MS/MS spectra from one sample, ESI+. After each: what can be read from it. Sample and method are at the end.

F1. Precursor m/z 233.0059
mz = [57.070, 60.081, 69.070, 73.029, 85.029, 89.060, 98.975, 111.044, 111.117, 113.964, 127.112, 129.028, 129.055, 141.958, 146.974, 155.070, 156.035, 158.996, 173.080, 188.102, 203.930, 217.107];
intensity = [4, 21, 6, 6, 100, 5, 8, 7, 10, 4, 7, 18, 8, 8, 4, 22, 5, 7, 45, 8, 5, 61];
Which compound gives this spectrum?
By mass alone: 73.029 C3H5O2+. Formula: undetermined. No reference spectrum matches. Elutes at 110 s.

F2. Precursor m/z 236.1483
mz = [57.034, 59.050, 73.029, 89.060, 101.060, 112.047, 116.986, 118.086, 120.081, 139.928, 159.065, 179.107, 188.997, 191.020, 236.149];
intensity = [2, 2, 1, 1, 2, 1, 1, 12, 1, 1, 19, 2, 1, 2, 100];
label = ["C3H5O+", "C3H7O+", "C3H5O2+", "C4H9O2+", "C5H9O2+", "", "", "C5H12NO2+", "C8H10N+", "", "C7H11O4+ (C3H11NO lost)", "", "", "", "C10H22NO5+ (precursor)"]
What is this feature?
C10H22NO5+; most likely C10H22NO5 as [M]+. No structure assigned. A better scan would help confirm this. Estimated probability 0.84. Elutes at 109 s.
Possible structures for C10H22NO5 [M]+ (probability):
  C[N+](C)(C)CC(=O)OCC(CO)(CO)CO (in silico): 0.16
  none of these: 0.84

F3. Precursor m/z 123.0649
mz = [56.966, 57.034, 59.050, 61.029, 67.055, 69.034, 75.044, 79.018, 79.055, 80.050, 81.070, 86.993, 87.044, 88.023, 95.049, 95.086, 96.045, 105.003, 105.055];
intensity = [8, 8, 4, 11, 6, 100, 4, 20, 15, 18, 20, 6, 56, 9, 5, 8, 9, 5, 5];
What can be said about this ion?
Neutral losses: 2 H2O to 87.044, 3 H2O to 69.034. Formula candidates: C4H11O4+, score 0.84. If right, neutral C4H10O4, [M+H]+. Assuming C4H11O4+: assigned ions: 105.055 C4H9O3+, 87.044 C4H7O2+, 75.044 C3H7O2+, 69.034 C4H5O+, 61.029 C2H5O2+, 59.050 C3H7O+, 57.034 C3H5O+. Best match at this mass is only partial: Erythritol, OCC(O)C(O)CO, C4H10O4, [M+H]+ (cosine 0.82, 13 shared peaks). Elutes at 108 s.

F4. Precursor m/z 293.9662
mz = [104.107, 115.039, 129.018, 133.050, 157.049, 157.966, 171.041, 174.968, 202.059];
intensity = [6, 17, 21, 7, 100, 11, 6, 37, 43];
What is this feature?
Formula: undetermined. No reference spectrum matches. Elutes at 110 s.

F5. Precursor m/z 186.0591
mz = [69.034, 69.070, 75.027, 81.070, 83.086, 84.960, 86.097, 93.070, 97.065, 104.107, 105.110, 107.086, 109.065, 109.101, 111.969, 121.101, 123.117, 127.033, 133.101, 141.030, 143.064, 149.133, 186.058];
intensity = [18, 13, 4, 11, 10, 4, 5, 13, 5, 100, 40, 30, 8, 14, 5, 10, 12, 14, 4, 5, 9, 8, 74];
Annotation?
By mass alone: 109.065 C7H9O+, 107.086 C8H11+, 97.065 C6H9O+, 93.070 C7H9+, 83.086 C6H11+, 81.070 C6H9+, 69.070 C5H9+, 69.034 C4H5O+. Formula: undetermined. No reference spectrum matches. Elutes at 109 s.

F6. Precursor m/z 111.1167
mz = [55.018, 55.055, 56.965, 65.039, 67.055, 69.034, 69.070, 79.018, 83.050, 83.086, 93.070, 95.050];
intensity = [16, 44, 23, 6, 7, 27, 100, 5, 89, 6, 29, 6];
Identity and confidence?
Best ion formula, uncertain: C8H15+. Elutes at 111 s.

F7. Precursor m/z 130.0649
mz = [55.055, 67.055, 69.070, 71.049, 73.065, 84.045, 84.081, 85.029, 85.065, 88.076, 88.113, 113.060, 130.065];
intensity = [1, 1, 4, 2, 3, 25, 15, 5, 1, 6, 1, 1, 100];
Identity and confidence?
By mass alone: 73.065 C4H9O+, 69.070 C5H9+, 55.055 C4H7+. Formula: undetermined. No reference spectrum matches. Elutes at 114 s.

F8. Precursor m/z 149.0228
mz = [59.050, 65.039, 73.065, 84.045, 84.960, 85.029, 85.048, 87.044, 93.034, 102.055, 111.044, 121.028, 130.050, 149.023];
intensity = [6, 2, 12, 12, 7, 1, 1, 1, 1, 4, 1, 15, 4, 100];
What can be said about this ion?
Best ion formula, uncertain: C8H5O3+. Elutes at 115 s.

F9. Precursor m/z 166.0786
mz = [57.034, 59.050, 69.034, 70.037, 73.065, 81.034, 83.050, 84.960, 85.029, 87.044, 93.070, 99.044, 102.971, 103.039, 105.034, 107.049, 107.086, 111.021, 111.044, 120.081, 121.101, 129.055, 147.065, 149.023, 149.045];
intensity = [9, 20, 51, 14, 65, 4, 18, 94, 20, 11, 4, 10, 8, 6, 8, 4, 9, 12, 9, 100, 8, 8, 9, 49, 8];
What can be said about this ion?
Formula: undetermined. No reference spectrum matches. Elutes at 114 s.

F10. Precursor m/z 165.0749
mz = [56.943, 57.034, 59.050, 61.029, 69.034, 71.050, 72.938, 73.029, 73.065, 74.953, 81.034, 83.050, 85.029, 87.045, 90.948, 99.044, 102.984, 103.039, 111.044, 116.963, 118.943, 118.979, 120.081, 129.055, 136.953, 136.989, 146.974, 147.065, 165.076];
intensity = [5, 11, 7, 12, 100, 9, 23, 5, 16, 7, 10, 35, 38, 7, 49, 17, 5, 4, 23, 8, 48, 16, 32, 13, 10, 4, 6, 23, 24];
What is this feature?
Neutral losses: H2O to 147.065, 2 H2O to 129.055, 3 H2O to 111.044. By mass alone: 99.044 C5H7O2+, 87.045 C4H7O2+, 73.065 C4H9O+, 73.029 C3H5O2+, 71.050 C4H7O+, 61.029 C2H5O2+, 59.050 C3H7O+, 57.034 C3H5O+. Formula: undetermined. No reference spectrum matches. Elutes at 117 s.

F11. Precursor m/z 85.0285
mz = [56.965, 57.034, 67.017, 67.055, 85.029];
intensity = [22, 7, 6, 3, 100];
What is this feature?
The ion is C4H5O2+. A better scan would help confirm this. Elutes at 117 s.

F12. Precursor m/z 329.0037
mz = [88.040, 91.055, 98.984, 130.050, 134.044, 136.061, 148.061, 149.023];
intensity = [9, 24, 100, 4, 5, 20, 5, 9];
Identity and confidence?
By mass alone: 91.055 C7H7+, 88.040 C3H6NO2+. Formula: undetermined. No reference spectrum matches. Elutes at 115 s.

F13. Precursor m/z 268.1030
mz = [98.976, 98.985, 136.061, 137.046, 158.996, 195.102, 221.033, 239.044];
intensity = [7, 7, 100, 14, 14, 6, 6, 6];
label = ["", "", "C5H6N5+", "C5H5N4O+", "", "", "", ""]
Identity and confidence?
Tentatively Adenosine, Nc1ncnc2c1ncn2C1OC(CO)C(O)C1O or a related isomer (C10H13N5O4, [M+H]+). Estimated probability 0.53. Elutes at 109 s.
Possible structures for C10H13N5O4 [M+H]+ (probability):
  Adenosine, Nc1ncnc2c1ncn2C1OC(CO)C(O)C1O: 0.33
  2-(hydroxymethyl)-5-(2-imino-1H-purin-9-yl)oxolane-3,4-diol, N=c1nc2c(c[nH]1)ncn2C1OC(CO)C(O)C1O: 0.04
  2-(6-aminopurin-9-yl)oxane-3,4,5-triol, Nc1ncnc2c1ncn2C1OCC(O)C(O)C1O: 0.03
  none of these: 0.60

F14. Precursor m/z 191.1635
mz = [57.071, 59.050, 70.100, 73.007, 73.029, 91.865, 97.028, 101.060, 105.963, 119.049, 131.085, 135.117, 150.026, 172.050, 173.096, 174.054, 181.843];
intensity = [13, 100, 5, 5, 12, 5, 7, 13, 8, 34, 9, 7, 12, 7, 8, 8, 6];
label = ["C4H9+", "C3H7O+", "", "", "C3H5O2+", "", "", "C5H9O2+ (C5H14O lost)", "", "", "", "", "", "", "", "", ""]
What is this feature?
C10H23O3+; most likely C10H22O3 as [M+H]+. No structure assigned. Estimated probability 0.89. Elutes at 108 s.

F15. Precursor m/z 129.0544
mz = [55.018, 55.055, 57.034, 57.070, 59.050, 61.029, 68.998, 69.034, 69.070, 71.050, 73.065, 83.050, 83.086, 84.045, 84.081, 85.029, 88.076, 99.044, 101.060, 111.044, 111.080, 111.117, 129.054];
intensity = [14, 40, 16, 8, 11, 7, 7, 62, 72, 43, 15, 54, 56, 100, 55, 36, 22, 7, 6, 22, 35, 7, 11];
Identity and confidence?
Neutral losses: H2O to 111.044, CH2O2 to 83.050, C2H4O2 to 69.034, C2H2O3 to 55.055. By mass alone: 111.044 C6H7O2+, 101.060 C5H9O2+, 99.044 C5H7O2+, 85.029 C4H5O2+, 84.045 C4H6NO+, 83.050 C5H7O+, 73.065 C4H9O+, 71.050 C4H7O+, 69.070 C5H9+, 69.034 C4H5O+, 61.029 C2H5O2+, 59.050 C3H7O+, 57.070 C4H9+, 57.034 C3H5O+, 55.055 C4H7+, 55.018 C3H3O+. Formula: undetermined. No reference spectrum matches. Elutes at 114 s.

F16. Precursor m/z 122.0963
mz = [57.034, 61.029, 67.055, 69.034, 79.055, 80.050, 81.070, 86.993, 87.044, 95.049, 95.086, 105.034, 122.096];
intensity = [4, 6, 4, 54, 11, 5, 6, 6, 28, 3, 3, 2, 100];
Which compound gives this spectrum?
Best ion formula, uncertain: C8H12N+. Elutes at 114 s.

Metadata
The study covers: Bacteria, Fungi
Instrument: Q Exactive Plus
Material: building material coupon swab
Setting: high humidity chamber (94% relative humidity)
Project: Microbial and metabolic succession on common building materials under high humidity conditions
